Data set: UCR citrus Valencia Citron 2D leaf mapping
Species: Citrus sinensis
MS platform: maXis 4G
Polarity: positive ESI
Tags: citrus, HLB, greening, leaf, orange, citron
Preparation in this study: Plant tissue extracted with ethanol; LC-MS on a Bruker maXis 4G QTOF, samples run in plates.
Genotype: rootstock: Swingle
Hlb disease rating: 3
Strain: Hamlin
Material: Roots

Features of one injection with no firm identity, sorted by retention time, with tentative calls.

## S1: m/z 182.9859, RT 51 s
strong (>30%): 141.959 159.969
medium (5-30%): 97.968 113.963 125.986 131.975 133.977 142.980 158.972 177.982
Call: Reads as inorganic or metal-containing ion.

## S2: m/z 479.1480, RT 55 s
strong (>30%): 251.067 [C14H12NaO3+]
medium (5-30%): 192.924 252.071 269.076 281.136 [C22H17+ (loss of C6H7NaO6)] 370.126 386.101 430.873 448.792 454.546
Call: The ion is C28H24NaO6+. A better scan would help confirm this.

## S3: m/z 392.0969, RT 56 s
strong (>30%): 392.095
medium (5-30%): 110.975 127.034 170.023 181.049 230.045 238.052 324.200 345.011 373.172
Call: Best ion formula, uncertain: C16H19NNaO9+. A better scan would help confirm this.

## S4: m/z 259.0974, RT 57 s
strong (>30%): 259.096 [precursor]
medium (5-30%): 201.055 [C12H9O3+ (loss of C3H6O)] 205.051 [C11H9O4+ (loss of C4H6)] 217.051 [C12H9O4+ (loss of C3H6)] 227.071 [C14H11O3+ (loss of CH4O)] 229.053
weak (<5%): 218.055 229.088 [C14H13O3+ (loss of CH2O)] 230.052 244.073
Call: The ion is C15H15O4+. A better scan would help confirm this.

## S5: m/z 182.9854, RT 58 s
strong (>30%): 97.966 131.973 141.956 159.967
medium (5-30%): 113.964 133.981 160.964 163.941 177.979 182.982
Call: Reads as inorganic or metal-containing ion.

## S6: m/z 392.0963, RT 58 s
strong (>30%): 230.043 [C10H9NNaO4+ (loss of C6H10O5)] 392.096 [precursor]
medium (5-30%): 118.040 139.153 204.062 214.046 264.068 316.005 338.374 386.858
Call: C16H19NNaO9+; most likely C16H19NO9 as [M+Na]+. No structure assigned. A better scan would help confirm this.
Structure candidates for C16H19NO9 [M+Na]+, most likely first: O=C(O)CC1(OC2OC(CO)C(O)C(O)C2O)C(=O)Nc2ccccc21: 13%; none of these: 87%

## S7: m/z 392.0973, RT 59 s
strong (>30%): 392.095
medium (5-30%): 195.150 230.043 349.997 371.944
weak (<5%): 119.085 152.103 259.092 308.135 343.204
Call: Best ion formula, uncertain: C16H19NNaO9+. A better scan would help confirm this.

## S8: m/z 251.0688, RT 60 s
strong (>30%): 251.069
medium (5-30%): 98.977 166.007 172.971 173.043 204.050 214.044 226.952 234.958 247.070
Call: Best ion formula, uncertain: C14H12NaO3+. Another ion of the same compound would help confirm this.

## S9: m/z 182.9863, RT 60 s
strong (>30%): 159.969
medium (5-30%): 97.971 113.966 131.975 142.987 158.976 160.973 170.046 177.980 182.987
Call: Reads as inorganic or metal-containing ion.

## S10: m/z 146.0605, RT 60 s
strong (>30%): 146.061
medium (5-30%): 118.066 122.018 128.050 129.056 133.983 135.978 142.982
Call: Best ion formula, uncertain: C9H8NO+.

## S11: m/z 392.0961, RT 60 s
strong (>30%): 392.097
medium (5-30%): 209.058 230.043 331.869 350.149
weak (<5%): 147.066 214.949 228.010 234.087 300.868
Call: The ion is C16H19NNaO9+. A better scan would help confirm this.

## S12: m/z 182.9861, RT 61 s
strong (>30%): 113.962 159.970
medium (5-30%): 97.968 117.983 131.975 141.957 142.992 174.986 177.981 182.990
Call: Reads as inorganic or metal-containing ion.

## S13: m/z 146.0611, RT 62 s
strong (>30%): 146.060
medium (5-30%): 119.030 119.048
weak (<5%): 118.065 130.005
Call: Best ion formula, uncertain: C9H8NO+. A better scan would help confirm this.

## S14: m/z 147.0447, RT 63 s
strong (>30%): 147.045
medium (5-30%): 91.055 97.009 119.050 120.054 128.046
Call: The ion is C9H7O2+.

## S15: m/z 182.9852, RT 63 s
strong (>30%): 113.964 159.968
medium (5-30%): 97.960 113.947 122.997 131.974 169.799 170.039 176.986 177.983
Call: Reads as inorganic or metal-containing ion.
